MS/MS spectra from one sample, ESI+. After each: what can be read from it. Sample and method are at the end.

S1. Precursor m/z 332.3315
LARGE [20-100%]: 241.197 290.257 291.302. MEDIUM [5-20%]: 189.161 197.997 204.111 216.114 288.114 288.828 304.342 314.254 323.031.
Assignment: Ion formula C23H42N+; adduct and structure open. A better scan would help confirm this. Retention 19.3 min.

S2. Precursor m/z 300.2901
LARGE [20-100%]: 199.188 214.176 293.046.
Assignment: Ion formula C18H38NO2+; adduct and structure open. Some main peaks are unassigned, so the spectrum may be mixed. Retention 19.4 min.

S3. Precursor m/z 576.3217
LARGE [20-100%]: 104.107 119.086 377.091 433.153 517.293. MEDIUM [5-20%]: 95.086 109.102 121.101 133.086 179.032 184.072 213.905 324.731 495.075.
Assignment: Low-mass fragments fit 133.086 C6H13O3+, 121.101 C9H13+, 119.086 C9H11+, 109.102 C8H13+, 104.107 C5H14NO+, 95.086 C7H11+. Often a marker: 133.086 (polyethylene glycol unit), 104.107 (choline); isomers are possible. Formula: undetermined. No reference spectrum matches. Retention 19.4 min.

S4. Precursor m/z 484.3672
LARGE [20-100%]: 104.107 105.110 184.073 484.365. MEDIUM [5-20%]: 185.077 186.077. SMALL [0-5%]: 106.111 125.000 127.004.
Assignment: Likely the lipid LPC O-16:0 (C24H52NO6P, [M+H]+). The selected precursor is its M+2 isotope peak. (p = 0.85). Retention 19.6 min.

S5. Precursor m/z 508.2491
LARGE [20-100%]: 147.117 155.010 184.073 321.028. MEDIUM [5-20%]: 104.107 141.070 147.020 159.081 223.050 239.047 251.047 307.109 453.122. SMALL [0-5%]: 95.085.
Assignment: Low-mass fragments fit 147.117 C11H15+, 141.070 C11H9+, 104.107 C5H14NO+. Often a marker: 104.107 (choline); isomers are possible. Formula: undetermined. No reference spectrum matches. Retention 19.6 min.

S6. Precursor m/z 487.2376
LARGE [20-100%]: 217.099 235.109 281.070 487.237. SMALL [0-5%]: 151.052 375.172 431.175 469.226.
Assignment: Tentative formulas, best first: C24H41O6P2+ (100% of fragment height). The first would be C24H40O6P2 as [M+H]+. Under C24H41O6P2+: fragment formulas: 281.070 C10H19O5P2+, 217.099 C10H18O3P+. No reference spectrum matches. Retention 19.6 min.

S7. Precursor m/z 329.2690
LARGE [20-100%]: 95.086 [C7H11+] 97.101 [C7H13+] 98.984 107.086 [C8H11+] 109.102 [C8H13+] 121.101 [C9H13+] 123.117 [C9H15+] 135.117 [C10H15+] 149.133 [C11H17+] 187.112 209.096 219.210 [C16H27+] 237.222 [C16H29O+ loss of C3H8O3] 268.264.
Assignment: Ion C19H37O4+, likely [M+H]+ of C19H36O4; structure open. (p = 0.94). Retention 19.7 min.

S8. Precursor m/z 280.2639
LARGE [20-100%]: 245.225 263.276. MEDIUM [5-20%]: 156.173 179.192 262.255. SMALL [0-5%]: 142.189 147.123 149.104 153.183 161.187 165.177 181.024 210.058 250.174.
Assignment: Ion formula C18H34NO+; adduct and structure open. A better scan would help confirm this. Retention 19.8 min.

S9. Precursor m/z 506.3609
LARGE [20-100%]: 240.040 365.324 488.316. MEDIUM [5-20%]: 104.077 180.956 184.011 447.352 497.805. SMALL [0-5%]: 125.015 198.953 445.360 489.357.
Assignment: Ion formula C26H53NO6P+; adduct and structure open. A better scan would help confirm this. Retention 20.2 min.

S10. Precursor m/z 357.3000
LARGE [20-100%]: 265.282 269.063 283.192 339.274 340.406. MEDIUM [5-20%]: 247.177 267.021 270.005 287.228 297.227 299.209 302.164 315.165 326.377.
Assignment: Best ion formula, uncertain: C21H41O4+. A better scan would help confirm this. Some main peaks are unassigned, so the spectrum may be mixed. Retention 20.3 min.

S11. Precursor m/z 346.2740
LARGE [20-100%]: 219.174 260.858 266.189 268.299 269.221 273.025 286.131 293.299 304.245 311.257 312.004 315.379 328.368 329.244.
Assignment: Best ion formula, uncertain: C22H36NO2+. Some main peaks are unassigned, so the spectrum may be mixed. Retention 20.4 min.

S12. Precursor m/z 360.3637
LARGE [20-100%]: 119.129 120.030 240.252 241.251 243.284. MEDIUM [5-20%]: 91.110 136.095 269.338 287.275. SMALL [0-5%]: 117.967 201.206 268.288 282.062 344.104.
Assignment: Ion formula C25H46N+; adduct and structure open. A better scan would help confirm this. Some main peaks are unassigned, so the spectrum may be mixed. Retention 20.4 min.

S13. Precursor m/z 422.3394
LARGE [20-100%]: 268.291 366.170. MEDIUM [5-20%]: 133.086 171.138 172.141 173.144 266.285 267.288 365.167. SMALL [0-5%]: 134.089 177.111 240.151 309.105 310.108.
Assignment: Low-mass fragments fit 171.138 C10H19O2+, 133.086 C6H13O3+. Formula: undetermined. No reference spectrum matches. Retention 20.4 min.

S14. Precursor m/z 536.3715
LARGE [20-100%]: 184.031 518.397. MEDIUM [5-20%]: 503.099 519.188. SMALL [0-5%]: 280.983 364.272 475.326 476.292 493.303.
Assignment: Ion formula C27H55NO7P+; adduct and structure open. A better scan would help confirm this. Some main peaks are unassigned, so the spectrum may be mixed. Retention 20.5 min.

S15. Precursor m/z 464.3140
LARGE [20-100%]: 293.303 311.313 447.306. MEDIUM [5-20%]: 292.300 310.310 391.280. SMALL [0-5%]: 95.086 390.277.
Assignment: Ion formula C23H47NO6P+; adduct and structure open. Retention 20.6 min.

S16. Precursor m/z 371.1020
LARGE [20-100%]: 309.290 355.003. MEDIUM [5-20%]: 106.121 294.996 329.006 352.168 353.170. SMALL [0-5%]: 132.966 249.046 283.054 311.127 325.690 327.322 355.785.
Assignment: Likely siloxane background ion. A better scan would help confirm this. (p = 0.93). Retention 20.7 min.

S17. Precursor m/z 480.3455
LARGE [20-100%]: 480.345 [C24H51NO6P+ precursor]. MEDIUM [5-20%]: 104.107 [C5H14NO+] 240.099 [C8H19NO5P+] 339.289 [C21H39O3+]. SMALL [0-5%]: 125.000 [C2H6O4P+] 155.011 [C3H8O5P+] 181.026 [C5H10O5P+] 184.073 [C5H15NO4P+] 308.295 [C20H38NO+].
Assignment: Ion C24H51NO6P+, likely [M+H]+ of C24H50NO6P; structure open. (p = 0.93). Retention 20.8 min.

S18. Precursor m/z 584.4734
LARGE [20-100%]: 133.086 [C6H13O3+] 177.112 [C8H17O4+] 219.174 [C15H23O+] 220.178. MEDIUM [5-20%]: 371.227 [C16H35O9+]. SMALL [0-5%]: 97.101 104.107 117.091 131.070 163.112 221.138 239.148 283.175 327.202.
Assignment: Ion C30H66NO9+, likely [M+NH4]+ of C30H62O9; structure open. (p = 0.83). Retention 20.9 min.
Structure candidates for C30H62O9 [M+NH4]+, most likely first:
CCCCCCCCCCCCCCOCCOCCOCCOCCOCCOCCOCCOCCO (50%)
not listed (50%)

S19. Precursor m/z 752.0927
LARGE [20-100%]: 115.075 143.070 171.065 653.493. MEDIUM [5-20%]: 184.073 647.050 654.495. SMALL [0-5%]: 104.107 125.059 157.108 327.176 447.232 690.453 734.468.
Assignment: Low-mass fragments fit 143.070 C7H11O3+, 115.075 C6H11O2+. Formula: undetermined. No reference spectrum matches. Retention 20.9 min.

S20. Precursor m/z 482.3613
LARGE [20-100%]: 104.107 [C5H14NO+] 482.360 [C24H53NO6P+ precursor]. MEDIUM [5-20%]: 184.073 [C5H15NO4P+]. SMALL [0-5%]: 125.000 341.305.
Assignment: Likely the lipid LPC O-16:0 (C24H52NO6P, [M+H]+). (p = 0.84). Retention 21.1 min.

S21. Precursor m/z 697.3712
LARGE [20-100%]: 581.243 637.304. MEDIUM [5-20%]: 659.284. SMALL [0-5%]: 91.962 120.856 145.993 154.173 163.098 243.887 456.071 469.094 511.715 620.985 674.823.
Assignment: Formula: undetermined. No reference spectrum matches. Retention 21.3 min.

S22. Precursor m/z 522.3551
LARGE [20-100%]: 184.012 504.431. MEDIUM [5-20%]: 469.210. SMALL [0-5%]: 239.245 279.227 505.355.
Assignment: Ion formula C26H53NO7P+; adduct and structure open. A better scan would help confirm this. Some main peaks are unassigned, so the spectrum may be mixed. Retention 21.5 min.

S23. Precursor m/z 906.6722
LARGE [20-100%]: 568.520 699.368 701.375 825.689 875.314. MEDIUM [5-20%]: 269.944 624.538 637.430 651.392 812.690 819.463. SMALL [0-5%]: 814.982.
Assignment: Ion formula C45H96NO16+; adduct and structure open. A better scan would help confirm this. Retention 21.5 min.

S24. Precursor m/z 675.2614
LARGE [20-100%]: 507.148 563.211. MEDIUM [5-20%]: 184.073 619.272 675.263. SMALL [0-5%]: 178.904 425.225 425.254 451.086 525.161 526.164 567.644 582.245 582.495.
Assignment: Tentative formulas, best first: C32H44NaO14+ (82% of fragment height). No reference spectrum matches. Retention 21.7 min.

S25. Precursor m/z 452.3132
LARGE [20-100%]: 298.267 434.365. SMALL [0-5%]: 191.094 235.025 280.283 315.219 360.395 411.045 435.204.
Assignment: Best ion formula, uncertain: C22H47NO6P+. A better scan would help confirm this. Some main peaks are unassigned, so the spectrum may be mixed. Retention 21.7 min.

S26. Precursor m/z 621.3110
LARGE [20-100%]: 353.188 [C19H30O4P+] 565.247 [C29H43O7P2+ loss of C4H8] 621.310 [C33H51O7P2+ precursor]. MEDIUM [5-20%]: 165.031 [C5H10O4P+] 297.125 [C15H22O4P+]. SMALL [0-5%]: 184.073 241.062 [C11H14O4P+] 269.130 335.178 501.340 509.185.
Assignment: Best ion formula, uncertain: C33H51O7P2+. (p = 0.58). Retention 21.8 min.
Structure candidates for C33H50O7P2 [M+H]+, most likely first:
CC(C)(C)c1ccc(OP2(=O)OCC3(CO2)COP(=O)(c2ccc(C(C)(C)C)cc2C(C)(C)C)OC3)c(C(C)(C)C)c1 (in silico) (14%)
not listed (86%)

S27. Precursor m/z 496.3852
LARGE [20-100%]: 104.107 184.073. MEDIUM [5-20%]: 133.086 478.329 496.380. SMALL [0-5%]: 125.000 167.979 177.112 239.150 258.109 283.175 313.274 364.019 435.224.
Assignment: Low-mass fragments fit 133.086 C6H13O3+, 104.107 C5H14NO+. Often a marker: 133.086 (polyethylene glycol unit), 104.107 (choline); isomers are possible. Formula: undetermined. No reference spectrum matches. Retention 21.8 min.

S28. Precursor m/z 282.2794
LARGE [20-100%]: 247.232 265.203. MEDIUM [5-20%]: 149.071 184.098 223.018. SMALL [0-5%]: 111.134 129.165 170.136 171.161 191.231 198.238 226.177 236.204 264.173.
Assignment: Best ion formula, uncertain: C18H36NO+. Retention 22.2 min.

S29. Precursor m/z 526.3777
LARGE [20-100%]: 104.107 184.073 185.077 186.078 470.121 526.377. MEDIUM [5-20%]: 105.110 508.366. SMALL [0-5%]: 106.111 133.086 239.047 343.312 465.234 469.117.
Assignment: Best ion formula, uncertain: C26H55NO7P+. The selected precursor is its M+2 isotope peak. (p = 0.87). Retention 22.4 min.

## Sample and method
Source: Homo sapiens
MS platform: LTQ Orbitrap Velos
Preparation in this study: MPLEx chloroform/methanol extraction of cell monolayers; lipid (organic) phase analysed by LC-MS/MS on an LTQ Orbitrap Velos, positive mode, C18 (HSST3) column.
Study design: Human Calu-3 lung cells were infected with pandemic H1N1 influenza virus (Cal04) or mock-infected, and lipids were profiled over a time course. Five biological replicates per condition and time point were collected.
Material: cultured lung cells, lipid extract
Strain: Calu-3
Treatment: mock infection
Method: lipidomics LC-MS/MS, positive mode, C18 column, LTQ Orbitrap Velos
Time: 36 h
Extract: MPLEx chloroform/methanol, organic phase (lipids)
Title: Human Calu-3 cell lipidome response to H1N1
